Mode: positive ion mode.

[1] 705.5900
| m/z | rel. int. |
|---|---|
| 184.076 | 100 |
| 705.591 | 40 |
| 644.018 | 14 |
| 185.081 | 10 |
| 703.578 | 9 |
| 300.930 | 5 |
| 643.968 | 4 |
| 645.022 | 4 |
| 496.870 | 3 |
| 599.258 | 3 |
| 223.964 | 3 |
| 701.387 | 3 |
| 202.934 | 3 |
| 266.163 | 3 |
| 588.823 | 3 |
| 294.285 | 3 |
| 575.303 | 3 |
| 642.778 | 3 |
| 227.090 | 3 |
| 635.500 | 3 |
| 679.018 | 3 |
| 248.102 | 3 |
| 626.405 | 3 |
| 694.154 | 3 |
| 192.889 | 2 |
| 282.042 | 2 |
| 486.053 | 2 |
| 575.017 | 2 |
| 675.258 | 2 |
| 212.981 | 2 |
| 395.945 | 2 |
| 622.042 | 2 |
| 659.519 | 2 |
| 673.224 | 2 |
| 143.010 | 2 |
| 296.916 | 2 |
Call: Likely formula C39H81N2O6P ([M+H]+, ion C39H82N2O6P+). Retention time: 5.6 min.
Peak formulas, by exact mass: 705.591 C39H82N2O6P+ precursor | 184.076 C12H10NO+

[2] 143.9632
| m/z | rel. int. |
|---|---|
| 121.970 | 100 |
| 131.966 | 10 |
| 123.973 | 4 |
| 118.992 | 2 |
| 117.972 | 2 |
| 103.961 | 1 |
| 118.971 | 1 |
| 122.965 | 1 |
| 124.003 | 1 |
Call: Reads as iron adduct ion (FeC2H4N2O2+). This scan alone may not settle the call. Retention time: 10.0 min.

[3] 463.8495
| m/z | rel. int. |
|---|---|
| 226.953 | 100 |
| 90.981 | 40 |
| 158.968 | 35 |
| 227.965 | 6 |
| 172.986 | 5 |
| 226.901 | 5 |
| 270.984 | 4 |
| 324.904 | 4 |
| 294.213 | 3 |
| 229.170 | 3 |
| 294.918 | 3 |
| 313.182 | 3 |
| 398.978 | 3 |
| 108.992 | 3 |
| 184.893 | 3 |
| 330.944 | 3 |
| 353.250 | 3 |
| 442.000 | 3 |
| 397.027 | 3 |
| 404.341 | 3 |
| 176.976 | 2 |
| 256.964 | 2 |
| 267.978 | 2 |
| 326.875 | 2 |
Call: Reads as inorganic or metal-containing ion. Retention time: 10.3 min.

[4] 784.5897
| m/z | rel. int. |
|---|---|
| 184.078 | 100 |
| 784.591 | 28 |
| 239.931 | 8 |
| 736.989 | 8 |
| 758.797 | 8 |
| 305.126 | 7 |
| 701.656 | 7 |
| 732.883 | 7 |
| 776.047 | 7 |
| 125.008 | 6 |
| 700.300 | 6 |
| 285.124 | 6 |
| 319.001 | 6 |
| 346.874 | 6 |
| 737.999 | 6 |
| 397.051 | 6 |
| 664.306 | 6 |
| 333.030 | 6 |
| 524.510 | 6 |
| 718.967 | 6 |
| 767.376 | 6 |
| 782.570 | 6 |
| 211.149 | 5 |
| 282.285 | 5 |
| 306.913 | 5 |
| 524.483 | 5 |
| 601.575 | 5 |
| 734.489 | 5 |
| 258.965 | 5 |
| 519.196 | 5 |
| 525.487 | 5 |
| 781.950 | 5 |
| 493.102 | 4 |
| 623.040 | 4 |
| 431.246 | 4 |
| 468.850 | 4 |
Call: Tentative composition C44H83NO8P+. Some main peaks are unassigned, so the spectrum may be mixed. Retention time: 6.4 min.

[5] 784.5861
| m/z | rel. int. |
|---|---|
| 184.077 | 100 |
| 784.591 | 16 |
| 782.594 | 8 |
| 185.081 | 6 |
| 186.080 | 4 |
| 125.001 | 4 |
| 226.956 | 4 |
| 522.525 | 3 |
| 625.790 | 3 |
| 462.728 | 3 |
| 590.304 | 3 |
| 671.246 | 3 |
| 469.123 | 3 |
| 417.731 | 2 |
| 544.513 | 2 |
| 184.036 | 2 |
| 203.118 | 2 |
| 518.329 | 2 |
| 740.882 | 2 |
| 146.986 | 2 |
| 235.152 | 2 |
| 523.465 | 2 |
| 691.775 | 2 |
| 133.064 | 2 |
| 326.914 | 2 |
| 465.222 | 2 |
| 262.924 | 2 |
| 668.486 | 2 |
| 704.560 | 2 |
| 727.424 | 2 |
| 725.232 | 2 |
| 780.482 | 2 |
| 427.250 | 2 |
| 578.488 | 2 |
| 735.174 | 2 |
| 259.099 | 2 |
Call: Probably PC 36:3, C44H82NO8P, as [M+H]+. Retention time: 7.0 min.
Peak formulas, by exact mass: 784.591 C44H83NO8P+ precursor | 184.077 C12H10NO+ | 125.001 C2H6O4P+

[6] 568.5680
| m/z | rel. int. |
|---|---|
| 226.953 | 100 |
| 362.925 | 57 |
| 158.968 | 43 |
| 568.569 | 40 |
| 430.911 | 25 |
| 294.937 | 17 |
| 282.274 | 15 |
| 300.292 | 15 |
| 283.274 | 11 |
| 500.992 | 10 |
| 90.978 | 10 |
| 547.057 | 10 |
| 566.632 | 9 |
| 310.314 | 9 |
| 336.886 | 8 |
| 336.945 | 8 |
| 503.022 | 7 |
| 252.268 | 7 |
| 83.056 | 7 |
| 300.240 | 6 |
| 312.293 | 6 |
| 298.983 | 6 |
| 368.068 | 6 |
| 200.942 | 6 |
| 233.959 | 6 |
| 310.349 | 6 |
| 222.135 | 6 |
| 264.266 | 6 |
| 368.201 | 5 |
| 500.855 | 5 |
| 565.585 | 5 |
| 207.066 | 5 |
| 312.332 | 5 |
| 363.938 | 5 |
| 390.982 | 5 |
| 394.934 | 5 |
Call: Tentative composition C36H74NO3+. This scan alone may not settle the call. Some main peaks are unassigned, so the spectrum may be mixed. Retention time: 10.1 min.

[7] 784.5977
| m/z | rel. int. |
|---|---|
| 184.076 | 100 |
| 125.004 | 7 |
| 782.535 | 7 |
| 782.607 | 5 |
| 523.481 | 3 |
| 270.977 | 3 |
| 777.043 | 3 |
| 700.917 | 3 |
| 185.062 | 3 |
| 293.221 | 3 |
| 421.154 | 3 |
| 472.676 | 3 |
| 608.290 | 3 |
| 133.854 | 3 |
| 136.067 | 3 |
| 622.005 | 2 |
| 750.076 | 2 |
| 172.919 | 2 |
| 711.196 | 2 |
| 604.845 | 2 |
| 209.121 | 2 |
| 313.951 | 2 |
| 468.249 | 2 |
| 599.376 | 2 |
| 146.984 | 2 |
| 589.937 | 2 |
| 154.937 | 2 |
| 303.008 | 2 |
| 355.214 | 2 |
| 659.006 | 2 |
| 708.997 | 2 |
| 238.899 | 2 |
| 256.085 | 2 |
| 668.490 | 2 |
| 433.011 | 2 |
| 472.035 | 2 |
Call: A weak lead: SM 38:5;O3, C43H79N2O7P, [M+NH4]+. Retention time: 6.8 min.
Peak formulas, by exact mass: 184.076 C12H10NO+

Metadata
Sample origin: Homo sapiens
Instrument: impact
Run details: clinical group: healthy; extract: ethanol-water (9:1); time: day 12; material: feces; method: C18 reverse phase, ESI positive, Maxis Impact HD
Project: Malawi Legume Study
Keywords: Stool, metabolomics
